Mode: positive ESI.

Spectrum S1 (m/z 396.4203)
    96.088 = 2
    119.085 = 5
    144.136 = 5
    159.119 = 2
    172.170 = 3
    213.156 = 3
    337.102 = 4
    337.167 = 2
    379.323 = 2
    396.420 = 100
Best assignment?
Tentative composition C26H54NO+. A better scan would help confirm this. Retention time: 9.4 min.

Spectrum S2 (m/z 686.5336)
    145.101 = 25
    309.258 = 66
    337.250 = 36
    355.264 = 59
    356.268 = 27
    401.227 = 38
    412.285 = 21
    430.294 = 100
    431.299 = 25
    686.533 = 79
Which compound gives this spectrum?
The ion is C42H72NO6+. A better scan would help confirm this. Retention time: 9.2 min.

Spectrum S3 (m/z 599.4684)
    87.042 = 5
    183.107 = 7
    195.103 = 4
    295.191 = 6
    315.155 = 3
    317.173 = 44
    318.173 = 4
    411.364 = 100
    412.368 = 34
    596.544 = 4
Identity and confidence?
Tentative composition C38H63O5+. A better scan would help confirm this. Retention time: 9.2 min.
Peaks:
  295.191: C17H27O4+
  411.364: C29H47O+

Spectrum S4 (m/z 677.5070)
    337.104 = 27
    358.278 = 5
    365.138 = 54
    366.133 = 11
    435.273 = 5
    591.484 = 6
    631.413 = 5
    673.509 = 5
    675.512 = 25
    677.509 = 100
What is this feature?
Tentative composition C37H70N2NaO7+. A better scan would help confirm this. Retention time: 9.4 min.

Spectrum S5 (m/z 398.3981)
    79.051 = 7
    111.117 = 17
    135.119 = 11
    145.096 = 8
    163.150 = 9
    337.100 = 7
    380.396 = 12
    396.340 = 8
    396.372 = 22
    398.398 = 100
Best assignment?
Tentative composition C25H52NO2+. A better scan would help confirm this. Retention time: 9.2 min.

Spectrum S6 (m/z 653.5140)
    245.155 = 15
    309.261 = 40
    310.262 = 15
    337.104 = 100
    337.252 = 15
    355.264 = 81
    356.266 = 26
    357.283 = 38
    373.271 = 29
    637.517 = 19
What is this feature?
The ion is C42H69O5+. A better scan would help confirm this. Retention time: 9.4 min.

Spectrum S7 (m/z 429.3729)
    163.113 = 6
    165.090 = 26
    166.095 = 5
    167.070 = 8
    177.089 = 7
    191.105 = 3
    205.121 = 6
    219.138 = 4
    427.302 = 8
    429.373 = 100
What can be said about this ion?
The ion is C29H49O2+. A better scan would help confirm this. Retention time: 9.2 min.

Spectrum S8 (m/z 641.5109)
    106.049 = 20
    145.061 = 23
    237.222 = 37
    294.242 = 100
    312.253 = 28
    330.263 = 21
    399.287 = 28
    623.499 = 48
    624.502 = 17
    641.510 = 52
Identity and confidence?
Likely formula C36H68N2O7 ([M+H]+, ion C36H69N2O7+). Retention time: 9.2 min.
Peaks:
  145.061: C5H9N2O3+
  237.222: C16H29O+
  294.242: C18H32NO2+
  312.253: C18H34NO3+
  330.263: C18H36NO4+
  623.499: C36H67N2O6+ (loss of H2O)
  641.510: precursor
Chance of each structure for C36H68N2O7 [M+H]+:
  Topostin D (D640), CCCCCCCCCCCCCC(CC(=O)NCC(=O)NC(CO)C(=O)O)OC(=O)CCCCCCCCCCCC(C)C, p=0.14
  CC(C)CCCCCCCCCCCC(=O)OC(CCCCCCCCCCC(C)C)CC(=O)NCC(=O)NC(CO)C(=O)O, p=0.14
  NAGlySer 15:0/16:0, CCCCCCCCCCCCCCC(=O)OC(CCCCCCCC)CCCCCCC(=O)NCC(=O)NC(CO)C(=O)O, p=0.04
  other, p=0.68

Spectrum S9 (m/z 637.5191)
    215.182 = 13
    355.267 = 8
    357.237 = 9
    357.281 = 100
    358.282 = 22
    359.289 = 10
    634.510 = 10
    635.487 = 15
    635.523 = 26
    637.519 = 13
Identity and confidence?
Tentative composition C42H69O4+. Retention time: 9.5 min.

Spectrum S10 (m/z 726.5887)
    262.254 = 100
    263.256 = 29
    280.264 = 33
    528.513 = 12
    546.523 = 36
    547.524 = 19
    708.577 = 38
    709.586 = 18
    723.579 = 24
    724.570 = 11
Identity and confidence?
A weak lead: HexCer 36:2;O2, C42H79NO8, [M+H]+. Retention time: 9.3 min.
Peaks:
  262.254: C18H32N+
  280.264: C18H34NO+
  528.513: C36H66NO+
  546.523: C36H68NO2+
  547.524: C40H67+
  708.577: C42H78NO7+ (loss of H2O)
  709.586: C42H79NO7+•

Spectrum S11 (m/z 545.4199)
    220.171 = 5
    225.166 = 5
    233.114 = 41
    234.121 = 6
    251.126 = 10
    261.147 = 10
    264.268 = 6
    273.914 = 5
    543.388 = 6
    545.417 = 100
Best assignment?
Unknown. Retention time: 9.2 min.

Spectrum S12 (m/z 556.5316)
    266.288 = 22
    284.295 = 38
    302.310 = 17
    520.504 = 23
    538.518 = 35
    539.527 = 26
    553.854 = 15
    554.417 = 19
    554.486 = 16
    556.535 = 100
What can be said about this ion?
Tentative formulas, best first: C34H70NO4+ 0.32. Retention time: 9.4 min.

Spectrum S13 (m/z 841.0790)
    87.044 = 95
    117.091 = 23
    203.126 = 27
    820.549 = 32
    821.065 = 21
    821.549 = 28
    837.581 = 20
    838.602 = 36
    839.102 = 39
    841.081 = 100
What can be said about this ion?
Fragments with one fitting formula: 117.091 C6H13O2+, 87.044 C4H7O2+. Retention time: 9.2 min.

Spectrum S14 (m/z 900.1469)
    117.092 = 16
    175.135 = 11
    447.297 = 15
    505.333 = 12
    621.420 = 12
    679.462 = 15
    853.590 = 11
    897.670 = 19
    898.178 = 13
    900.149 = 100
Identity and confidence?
Fragments with one fitting formula: 117.092 C6H13O2+. Retention time: 9.3 min.

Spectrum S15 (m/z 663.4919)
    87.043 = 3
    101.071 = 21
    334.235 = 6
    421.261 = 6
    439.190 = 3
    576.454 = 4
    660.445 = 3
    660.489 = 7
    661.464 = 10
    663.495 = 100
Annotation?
Tentative composition C36H68N2NaO7+. A better scan would help confirm this. Retention time: 9.2 min.

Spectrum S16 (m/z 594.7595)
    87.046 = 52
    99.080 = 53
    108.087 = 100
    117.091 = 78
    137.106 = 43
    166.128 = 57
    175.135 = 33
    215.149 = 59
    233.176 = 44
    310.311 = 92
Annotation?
Fragments with one fitting formula: 117.091 C6H13O2+, 99.080 C6H11O+. Retention time: 9.3 min.

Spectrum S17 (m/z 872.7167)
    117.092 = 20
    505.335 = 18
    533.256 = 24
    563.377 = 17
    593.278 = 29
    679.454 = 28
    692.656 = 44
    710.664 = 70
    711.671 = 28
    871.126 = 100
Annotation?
The ion is C50H98NO10+. A better scan would help confirm this. Retention time: 9.2 min.

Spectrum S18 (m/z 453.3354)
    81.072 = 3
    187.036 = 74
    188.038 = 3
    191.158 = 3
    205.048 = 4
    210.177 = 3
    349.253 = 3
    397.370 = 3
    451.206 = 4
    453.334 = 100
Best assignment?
Tentative composition C30H45O3+. A better scan would help confirm this. Retention time: 9.2 min.

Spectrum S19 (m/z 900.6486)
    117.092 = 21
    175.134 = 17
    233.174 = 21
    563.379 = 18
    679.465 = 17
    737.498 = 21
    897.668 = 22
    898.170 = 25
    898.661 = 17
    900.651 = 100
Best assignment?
No annotation. Retention time: 9.3 min.

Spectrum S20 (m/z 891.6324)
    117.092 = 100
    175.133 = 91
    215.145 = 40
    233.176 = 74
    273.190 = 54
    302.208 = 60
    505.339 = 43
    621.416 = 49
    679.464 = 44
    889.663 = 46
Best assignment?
Fragments with one fitting formula: 117.092 C6H13O2+. Retention time: 9.3 min.

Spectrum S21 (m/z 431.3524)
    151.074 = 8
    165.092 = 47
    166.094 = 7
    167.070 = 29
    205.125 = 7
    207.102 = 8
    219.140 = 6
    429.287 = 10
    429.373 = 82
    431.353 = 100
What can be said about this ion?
Tentative composition C28H47O3+. A better scan would help confirm this. Retention time: 9.2 min.

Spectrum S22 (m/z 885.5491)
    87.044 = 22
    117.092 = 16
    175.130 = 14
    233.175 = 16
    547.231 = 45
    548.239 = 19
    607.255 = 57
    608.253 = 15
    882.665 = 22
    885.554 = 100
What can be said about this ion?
Likely formula C55H72N4O6 ([M+H]+, ion C55H73N4O6+). A better scan would help confirm this. Retention time: 9.4 min.
Peaks:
  87.044: C4H7O2+
  117.092: C6H13O2+
  607.255: C35H35N4O6+
  885.554: precursor
Chance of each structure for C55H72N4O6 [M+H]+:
  Pheophytin-b, C=Cc1c(C)c2cc3nc(c4c5[nH]c(cc6nc(cc1[nH]2)C(C=O)=C6CC)c(C)c5C(=O)C4C(=O)OC)C(CCC(=O)OCC=C(C)CCCC(C)CCCC(C)CCCC(C)C)C3C, p=0.15
  C=CC1=C(C)c2cc3[nH]c(c4c5nc(cc6[nH]c(cc1n2)c(C=O)c6CC)C(C)=C5C(=O)C4C(=O)OC)C(CCC(=O)OCC=C(C)CCCC(C)CCCC(C)CCCC(C)C)C3C, p=0.06
  C=Cc1c(C=O)c2cc3nc(c4c5[nH]c(cc6nc(cc1[nH]2)C(C)=C6CC)c(C)c5C(=O)C4C(=O)OC)C(CCC(=O)OCC=C(C)CCCC(C)CCCC(C)CCCC(C)C)C3C, p=0.03
  CCC1=C(C)c2cc3[nH]c(cc4nc(c5c6[nH]c(cc1n2)c(C)c6C(O)=C5C(=O)OC)C(CCC(=O)OCC=C(C)CCCC(C)CCCC(C)CCCC(C)C)=C4C)c(C)c3C(C)=O, p=0.03
  other, p=0.73

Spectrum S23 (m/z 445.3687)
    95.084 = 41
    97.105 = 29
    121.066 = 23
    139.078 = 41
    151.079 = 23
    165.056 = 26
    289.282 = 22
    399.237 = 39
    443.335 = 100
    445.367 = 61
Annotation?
Tentative composition C29H49O3+. A better scan would help confirm this. Much of the strong signal is not assigned to this ion. Retention time: 9.2 min.

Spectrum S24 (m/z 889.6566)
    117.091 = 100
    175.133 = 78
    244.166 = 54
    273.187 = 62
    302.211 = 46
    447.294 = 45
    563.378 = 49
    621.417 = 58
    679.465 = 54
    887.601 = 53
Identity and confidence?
Fragments with one fitting formula: 117.091 C6H13O2+. Retention time: 9.3 min.

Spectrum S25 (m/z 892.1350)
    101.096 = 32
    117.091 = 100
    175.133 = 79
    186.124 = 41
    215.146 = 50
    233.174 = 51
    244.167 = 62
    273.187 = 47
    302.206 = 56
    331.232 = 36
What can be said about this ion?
Fragments with one fitting formula: 117.091 C6H13O2+. Retention time: 9.3 min.

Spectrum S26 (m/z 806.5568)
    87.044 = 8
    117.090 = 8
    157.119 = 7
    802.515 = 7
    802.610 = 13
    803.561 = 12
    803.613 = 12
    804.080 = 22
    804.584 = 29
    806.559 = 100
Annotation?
Fragments with one fitting formula: 87.044 C4H7O2+. Retention time: 9.4 min.

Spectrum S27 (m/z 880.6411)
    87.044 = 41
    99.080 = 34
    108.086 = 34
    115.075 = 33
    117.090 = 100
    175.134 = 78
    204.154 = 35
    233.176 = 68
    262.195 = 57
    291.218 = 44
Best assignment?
Fragments with one fitting formula: 115.075 C6H11O2+, 99.080 C6H11O+, 87.044 C4H7O2+. Retention time: 9.3 min.

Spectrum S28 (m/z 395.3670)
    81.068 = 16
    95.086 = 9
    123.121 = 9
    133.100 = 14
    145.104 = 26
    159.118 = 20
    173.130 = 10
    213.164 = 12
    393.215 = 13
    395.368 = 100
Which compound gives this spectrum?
Tentative composition C29H47+. A better scan would help confirm this. Retention time: 9.3 min.

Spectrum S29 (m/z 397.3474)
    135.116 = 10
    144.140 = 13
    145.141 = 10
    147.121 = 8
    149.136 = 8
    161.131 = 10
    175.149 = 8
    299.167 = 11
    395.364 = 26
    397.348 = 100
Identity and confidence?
The ion is C28H45O+. A better scan would help confirm this. Retention time: 9.4 min.

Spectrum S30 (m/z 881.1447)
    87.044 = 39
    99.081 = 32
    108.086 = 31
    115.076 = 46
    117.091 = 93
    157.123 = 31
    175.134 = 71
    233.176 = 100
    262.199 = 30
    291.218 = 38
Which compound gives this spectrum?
Fragments with one fitting formula: 157.123 C9H17O2+, 117.091 C6H13O2+, 87.044 C4H7O2+. Retention time: 9.3 min.

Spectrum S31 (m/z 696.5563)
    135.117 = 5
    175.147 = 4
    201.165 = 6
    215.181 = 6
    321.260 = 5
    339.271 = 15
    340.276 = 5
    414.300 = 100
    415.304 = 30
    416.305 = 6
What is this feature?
Tentative composition C44H74NO5+. A better scan would help confirm this. Retention time: 9.3 min.
Peaks:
  135.117: C10H15+
  175.147: C13H19+
  201.165: C15H21+
  215.181: C16H23+
  414.300: C26H40NO3+

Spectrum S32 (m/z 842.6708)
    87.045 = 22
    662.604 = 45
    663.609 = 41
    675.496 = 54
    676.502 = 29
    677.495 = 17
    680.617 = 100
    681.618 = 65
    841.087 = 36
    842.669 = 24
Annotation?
Likely formula C48H91NO10 ([M+H]+, ion C48H92NO10+). A better scan would help confirm this. Retention time: 9.4 min.
Peaks:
  87.045: C4H7O2+
  663.609: C46H79O2+
  676.502: C36H70NO10+
  680.617: C42H82NO5+
  681.618: C46H81O3+
  842.669: precursor

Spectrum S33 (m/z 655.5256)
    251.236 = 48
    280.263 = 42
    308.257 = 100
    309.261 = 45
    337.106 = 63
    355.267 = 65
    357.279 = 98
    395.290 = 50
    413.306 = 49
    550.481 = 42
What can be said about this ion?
The ion is C37H71N2O7+. A better scan would help confirm this. Retention time: 9.4 min.

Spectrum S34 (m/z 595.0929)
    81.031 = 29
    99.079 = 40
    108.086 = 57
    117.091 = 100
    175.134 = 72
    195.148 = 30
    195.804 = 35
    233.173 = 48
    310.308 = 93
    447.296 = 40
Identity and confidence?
Fragments with one fitting formula: 117.091 C6H13O2+. Retention time: 9.3 min.

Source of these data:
Organism or sample type: Homo sapiens
Mass spectrometer: maXis
Study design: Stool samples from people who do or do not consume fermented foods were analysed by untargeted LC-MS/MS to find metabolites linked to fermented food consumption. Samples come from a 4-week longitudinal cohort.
Material: feces
Study: Danone fermentation study
Keywords: fecal, fermentation, fermented foods
